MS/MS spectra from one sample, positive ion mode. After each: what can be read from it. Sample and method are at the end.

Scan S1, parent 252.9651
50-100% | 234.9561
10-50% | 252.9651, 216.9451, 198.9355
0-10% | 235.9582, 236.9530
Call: Reads as inorganic or metal-containing ion. Retention time: 0.0 min.

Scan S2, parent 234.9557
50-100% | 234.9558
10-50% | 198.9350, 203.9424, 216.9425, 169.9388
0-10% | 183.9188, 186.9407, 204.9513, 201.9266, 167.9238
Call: Reads as inorganic or metal-containing ion. Retention time: 0.0 min.

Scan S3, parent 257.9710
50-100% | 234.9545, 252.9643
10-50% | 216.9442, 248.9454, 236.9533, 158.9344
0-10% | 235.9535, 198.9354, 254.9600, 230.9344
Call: Reads as inorganic or metal-containing ion. Retention time: 0.1 min.

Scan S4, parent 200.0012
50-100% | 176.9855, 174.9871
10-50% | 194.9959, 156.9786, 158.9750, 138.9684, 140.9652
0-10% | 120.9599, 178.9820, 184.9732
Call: Reads as inorganic or metal-containing ion. Retention time: 0.1 min.

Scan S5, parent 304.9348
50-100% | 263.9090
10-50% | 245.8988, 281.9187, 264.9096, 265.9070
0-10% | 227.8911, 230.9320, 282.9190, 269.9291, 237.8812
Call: Reads as inorganic or metal-containing ion. Retention time: 0.1 min.

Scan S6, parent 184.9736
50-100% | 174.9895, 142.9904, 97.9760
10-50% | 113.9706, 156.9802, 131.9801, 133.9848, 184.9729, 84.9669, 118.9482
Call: Reads as inorganic or metal-containing ion. Retention time: 0.2 min.

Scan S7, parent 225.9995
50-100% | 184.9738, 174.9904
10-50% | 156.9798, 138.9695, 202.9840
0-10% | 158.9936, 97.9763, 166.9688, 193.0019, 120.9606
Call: Reads as inorganic or metal-containing ion. Retention time: 0.2 min.

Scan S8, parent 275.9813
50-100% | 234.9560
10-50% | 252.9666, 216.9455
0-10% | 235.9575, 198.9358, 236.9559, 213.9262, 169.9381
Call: Reads as inorganic or metal-containing ion. Retention time: 0.2 min.

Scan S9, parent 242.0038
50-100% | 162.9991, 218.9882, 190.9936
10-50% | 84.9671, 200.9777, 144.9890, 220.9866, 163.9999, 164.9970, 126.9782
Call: Reads as inorganic or metal-containing ion. Retention time: 0.3 min.

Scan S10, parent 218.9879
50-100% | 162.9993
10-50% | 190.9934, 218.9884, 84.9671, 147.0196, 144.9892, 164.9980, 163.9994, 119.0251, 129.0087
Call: Neutral losses: CO to 190.9934. Retention time: 0.3 min.

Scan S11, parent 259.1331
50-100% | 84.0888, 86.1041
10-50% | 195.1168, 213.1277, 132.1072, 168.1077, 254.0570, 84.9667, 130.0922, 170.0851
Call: Neutral losses: CH2O2 to 213.1277, CH2O2 + H2O to 195.1168. Retention time: 0.5 min.

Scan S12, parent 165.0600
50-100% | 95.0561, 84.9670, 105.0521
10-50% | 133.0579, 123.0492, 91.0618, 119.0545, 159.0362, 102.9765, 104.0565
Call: Neutral losses: C2H2O to 123.0492, CH2O2 to 119.0545. Retention time: 0.5 min.

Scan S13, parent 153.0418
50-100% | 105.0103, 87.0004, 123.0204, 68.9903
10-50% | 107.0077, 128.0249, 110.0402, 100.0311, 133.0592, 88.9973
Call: Tentative composition C5H5N4O2+. May be an in-source fragment. Much of the strong signal is not assigned to this ion. Retention time: 0.5 min.

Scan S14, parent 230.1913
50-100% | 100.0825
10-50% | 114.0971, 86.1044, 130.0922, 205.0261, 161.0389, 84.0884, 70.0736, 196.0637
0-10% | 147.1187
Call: By mass alone: 147.1187 C11H15+. Retention time: 0.5 min.

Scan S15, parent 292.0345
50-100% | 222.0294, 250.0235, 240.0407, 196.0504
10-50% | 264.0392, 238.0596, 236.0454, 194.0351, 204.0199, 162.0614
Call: Reads as calcium adduct ion (CaC12H14NO3S+). Retention time: 0.6 min.

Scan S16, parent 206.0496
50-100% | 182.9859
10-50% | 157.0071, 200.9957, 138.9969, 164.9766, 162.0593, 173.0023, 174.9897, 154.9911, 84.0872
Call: Tentative composition C7H12NO4S+. A better scan would help confirm this. Much of the strong signal is not assigned to this ion. Retention time: 0.6 min.

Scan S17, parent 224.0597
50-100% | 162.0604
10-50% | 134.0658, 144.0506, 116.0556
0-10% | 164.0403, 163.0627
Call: Tentative composition C7H14NO5S+. This ion alone may not settle the call. Retention time: 0.7 min.
Peak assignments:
m/z 162.0604 C6H12NO2S+ (CH2O3 lost)

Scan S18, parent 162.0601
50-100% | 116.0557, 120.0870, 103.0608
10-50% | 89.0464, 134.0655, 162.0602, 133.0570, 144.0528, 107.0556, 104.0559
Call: Tentative composition C6H12NO2S+. A better scan would help confirm this. Retention time: 0.8 min.

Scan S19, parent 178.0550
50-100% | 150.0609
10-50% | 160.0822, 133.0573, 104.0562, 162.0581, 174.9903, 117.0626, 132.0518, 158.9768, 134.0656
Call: Tentative composition C6H12NO3S+. A better scan would help confirm this. Retention time: 0.8 min.

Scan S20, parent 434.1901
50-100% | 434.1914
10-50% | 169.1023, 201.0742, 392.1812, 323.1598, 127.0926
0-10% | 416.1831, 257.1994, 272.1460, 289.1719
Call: Ion C17H32N5O4S2+, likely [M+H]+ of C17H31N5O4S2; structure open. A better scan would help confirm this. Retention time: 0.8 min.
Peak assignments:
m/z 169.1023 C13H13+
m/z 201.0742 C13H13S+
m/z 257.1994 C12H25N4O2+ (C5H7NO2S2 lost)
m/z 289.1719 C12H25N4O2S+ (C5H7NO2S lost)
m/z 323.1598 C12H27N4O2S2+ (C5H5NO2 lost)
m/z 392.1812 C15H30N5O3S2+ (C2H2O lost)
m/z 416.1831 C17H30N5O3S2+ (H2O lost)
m/z 434.1914 C17H32N5O4S2+ (precursor)

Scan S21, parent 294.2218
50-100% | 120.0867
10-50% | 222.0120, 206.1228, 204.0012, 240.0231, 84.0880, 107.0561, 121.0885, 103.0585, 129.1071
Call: Tentative composition C16H28N3O2+. A better scan would help confirm this. Much of the strong signal is not assigned to this ion. Retention time: 1.0 min.

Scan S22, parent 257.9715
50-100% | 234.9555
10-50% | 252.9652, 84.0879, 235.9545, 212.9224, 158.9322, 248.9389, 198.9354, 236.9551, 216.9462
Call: Reads as inorganic or metal-containing ion. Retention time: 1.3 min.

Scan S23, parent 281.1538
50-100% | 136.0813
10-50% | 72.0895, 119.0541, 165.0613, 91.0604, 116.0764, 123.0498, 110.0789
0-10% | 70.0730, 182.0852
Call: Ion C14H21N2O4+, likely [M+H]+ of C14H20N2O4; structure open. Much of the strong signal is not assigned to this ion. Retention time: 1.3 min.

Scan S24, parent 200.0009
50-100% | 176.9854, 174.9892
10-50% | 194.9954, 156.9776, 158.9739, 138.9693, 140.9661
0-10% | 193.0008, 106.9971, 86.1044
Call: Reads as inorganic or metal-containing ion. Retention time: 1.4 min.

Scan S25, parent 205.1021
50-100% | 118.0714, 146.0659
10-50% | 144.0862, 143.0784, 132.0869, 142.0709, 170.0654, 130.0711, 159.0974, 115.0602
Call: Neutral losses: H2O + NH3 to 170.0654, CH2O2 to 159.0974, C2H5NO2 to 130.0711. Retention time: 1.5 min.

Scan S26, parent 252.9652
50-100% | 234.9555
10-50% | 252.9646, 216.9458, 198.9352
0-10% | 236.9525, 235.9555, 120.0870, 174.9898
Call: Reads as inorganic or metal-containing ion. Retention time: 1.7 min.

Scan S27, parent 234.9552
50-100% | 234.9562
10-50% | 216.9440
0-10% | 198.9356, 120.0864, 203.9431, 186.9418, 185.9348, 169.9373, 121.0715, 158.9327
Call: Reads as inorganic or metal-containing ion. Retention time: 1.8 min.

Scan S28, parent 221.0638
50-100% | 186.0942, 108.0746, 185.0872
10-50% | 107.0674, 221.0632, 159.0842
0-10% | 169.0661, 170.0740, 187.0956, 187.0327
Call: Tentative composition C9H15Cl2N2+. Much of the strong signal is not assigned to this ion. Retention time: 1.9 min.

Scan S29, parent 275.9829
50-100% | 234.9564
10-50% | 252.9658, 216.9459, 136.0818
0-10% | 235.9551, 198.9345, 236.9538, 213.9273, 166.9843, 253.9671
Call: Reads as inorganic or metal-containing ion. Retention time: 1.9 min.

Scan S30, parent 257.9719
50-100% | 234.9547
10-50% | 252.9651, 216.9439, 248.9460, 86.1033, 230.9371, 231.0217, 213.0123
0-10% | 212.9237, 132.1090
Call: Reads as inorganic or metal-containing ion. Retention time: 2.0 min.

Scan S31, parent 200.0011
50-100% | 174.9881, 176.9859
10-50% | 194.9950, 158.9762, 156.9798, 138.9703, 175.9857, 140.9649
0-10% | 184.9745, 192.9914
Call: Reads as inorganic or metal-containing ion. Retention time: 2.0 min.

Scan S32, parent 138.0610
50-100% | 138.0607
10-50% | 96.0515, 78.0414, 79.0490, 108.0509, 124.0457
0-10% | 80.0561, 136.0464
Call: Neutral losses: CH2O to 108.0509, C2H2O to 96.0515. Retention time: 2.2 min.

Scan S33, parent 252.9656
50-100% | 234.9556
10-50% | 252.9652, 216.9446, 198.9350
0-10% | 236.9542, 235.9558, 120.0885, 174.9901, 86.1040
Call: Reads as inorganic or metal-containing ion. Retention time: 2.2 min.

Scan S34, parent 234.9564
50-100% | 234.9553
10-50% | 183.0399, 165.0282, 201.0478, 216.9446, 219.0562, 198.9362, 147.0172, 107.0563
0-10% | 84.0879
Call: Reads as inorganic or metal-containing ion. A better scan would help confirm this. Retention time: 2.4 min.

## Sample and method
Organism or sample type: Mus musculus
Acquired on: impact
Preparation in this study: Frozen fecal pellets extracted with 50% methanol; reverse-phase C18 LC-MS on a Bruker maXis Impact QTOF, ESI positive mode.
Method: LC-MS C18 positive ESI, maXis Impact
Infection phase: post
Health: healthy
Extract: 50% methanol
Treatment: uninfected control
Latitude and longitude as deposited: 32.84 N, 117.26 W
Time: day 10 post-infection
Material: feces
